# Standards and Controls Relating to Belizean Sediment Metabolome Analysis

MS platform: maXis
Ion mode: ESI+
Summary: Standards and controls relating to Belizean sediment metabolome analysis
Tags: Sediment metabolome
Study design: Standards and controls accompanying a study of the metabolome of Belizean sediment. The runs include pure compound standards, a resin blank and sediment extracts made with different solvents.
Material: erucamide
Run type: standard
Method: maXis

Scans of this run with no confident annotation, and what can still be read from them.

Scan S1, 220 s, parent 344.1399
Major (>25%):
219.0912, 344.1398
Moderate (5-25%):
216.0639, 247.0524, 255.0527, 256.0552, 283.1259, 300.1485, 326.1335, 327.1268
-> [M+H]+ of C18H18FN3O3; best candidate, uncertain: O=C(O)c1cn(C2CC2)c2cc(N3CC4CC3CN4)c(F)cc2c1=O.

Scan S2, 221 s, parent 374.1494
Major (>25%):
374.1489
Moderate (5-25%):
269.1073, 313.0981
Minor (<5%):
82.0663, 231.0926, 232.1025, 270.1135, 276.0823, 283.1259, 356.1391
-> Formula: undetermined. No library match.

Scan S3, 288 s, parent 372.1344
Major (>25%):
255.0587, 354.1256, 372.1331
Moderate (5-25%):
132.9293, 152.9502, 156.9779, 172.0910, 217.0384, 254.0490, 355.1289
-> Best ion formula, uncertain: C19H19FN3O4+. This scan alone may not settle the call.

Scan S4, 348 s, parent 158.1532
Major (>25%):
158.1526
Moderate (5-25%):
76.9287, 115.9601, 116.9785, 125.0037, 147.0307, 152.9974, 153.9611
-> Best ion formula, uncertain: C9H20NO+. This scan alone may not settle the call.

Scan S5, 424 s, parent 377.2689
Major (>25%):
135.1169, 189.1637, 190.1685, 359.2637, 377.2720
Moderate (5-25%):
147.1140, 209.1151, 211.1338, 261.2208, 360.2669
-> Formula: undetermined. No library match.

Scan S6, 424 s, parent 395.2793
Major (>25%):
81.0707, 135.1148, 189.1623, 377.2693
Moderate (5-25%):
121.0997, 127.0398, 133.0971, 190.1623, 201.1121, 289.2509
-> Formula: undetermined. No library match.

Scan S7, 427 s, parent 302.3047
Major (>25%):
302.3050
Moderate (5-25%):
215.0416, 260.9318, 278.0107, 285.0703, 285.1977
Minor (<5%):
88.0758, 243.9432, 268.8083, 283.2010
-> Best ion formula, uncertain: C18H40NO2+.

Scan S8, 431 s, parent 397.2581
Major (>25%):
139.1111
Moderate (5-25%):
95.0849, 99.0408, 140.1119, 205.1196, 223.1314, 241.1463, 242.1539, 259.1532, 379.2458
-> Best ion formula, uncertain: C22H37O6+.
Peak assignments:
  379.2458: C22H35O5+ (H2O lost)
  259.1532: C13H23O5+
  223.1314: C13H19O3+
  139.1111: C9H15O+
  95.0849: C7H11+

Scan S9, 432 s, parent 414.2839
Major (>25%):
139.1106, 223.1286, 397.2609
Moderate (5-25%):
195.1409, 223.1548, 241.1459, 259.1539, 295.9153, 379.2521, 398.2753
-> Best ion formula, uncertain: C22H40NO6+.

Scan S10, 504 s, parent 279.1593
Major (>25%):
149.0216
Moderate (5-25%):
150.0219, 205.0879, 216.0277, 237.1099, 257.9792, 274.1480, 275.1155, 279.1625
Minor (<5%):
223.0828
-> Tentatively Dibutyl phthalate, CCCCOC(=O)c1ccccc1C(=O)OCCCC or a related isomer (C16H22O4, [M+H]+). Class: Benzene and substituted derivatives.
Structure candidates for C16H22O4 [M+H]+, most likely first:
  Dibutyl phthalate, CCCCOC(=O)c1ccccc1C(=O)OCCCC 0.52
  Butyl isobutyl phthalate, CCCCOC(=O)c1ccccc1C(=O)OCC(C)C 0.06
  Diisobutyl phthalate, CC(C)COC(=O)c1ccccc1C(=O)OCC(C)C 0.03
  none of these 0.39
Peak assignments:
  237.1099: C13H17O4+ (C3H6 lost)
  149.0216: C8H5O3+

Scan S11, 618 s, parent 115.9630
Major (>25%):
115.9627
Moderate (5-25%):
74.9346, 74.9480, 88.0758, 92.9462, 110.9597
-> Reads as inorganic or metal-containing ion.

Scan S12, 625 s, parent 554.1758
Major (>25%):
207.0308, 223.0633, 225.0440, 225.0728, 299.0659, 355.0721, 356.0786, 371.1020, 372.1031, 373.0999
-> Reads as siloxane background ion. This scan alone may not settle the call.

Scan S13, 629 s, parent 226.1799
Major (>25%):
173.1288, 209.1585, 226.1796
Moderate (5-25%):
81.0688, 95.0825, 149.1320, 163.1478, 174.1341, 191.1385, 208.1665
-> Composition C13H24NO2+; not identified further. Much of the strong signal is not assigned to this ion.

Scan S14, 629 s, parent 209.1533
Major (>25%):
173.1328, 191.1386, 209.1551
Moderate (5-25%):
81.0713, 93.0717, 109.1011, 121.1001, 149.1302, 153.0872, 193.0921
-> Formula: undetermined. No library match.

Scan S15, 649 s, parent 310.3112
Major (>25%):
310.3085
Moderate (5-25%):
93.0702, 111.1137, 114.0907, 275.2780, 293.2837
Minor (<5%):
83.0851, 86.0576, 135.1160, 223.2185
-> Composition C20H40NO+; not identified further. This scan alone may not settle the call.
